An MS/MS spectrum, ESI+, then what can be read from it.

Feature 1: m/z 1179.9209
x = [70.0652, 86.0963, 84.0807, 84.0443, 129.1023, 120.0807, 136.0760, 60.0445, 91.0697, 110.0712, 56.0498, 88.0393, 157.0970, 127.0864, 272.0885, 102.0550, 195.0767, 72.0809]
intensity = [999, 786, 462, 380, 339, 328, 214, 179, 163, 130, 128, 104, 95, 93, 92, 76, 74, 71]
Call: Fragments with one fitting formula: 157.0970 C7H13N2O2+, 136.0760 C8H10NO+, 129.1023 C6H13N2O+, 127.0864 C6H11N2O+, 120.0807 C8H10N+, 110.0712 C5H8N3+, 102.0550 C4H8NO2+, 88.0393 C3H6NO2+, 86.0963 C5H12N+, 84.0807 C5H10N+, 84.0443 C4H6NO+, 72.0809 C4H10N+, 70.0652 C4H8N+, 60.0445 C2H6NO+, 56.0498 C3H6N+. Often a marker: 136.0760 (tyrosine immonium), 120.0807 (phenylalanine immonium), 86.0963 (leucine or isoleucine immonium); isomers are possible. No confident formula. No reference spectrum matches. Elutes at 5.1 min.

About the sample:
Organism: Mus musculus
MS platform: Q Exactive
Study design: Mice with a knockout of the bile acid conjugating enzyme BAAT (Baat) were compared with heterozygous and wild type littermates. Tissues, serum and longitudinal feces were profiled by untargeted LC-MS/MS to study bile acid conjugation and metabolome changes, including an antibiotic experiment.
This injection: material: cecum; extract: 70% methanol
Project: BAAT knockout mouse metabolome
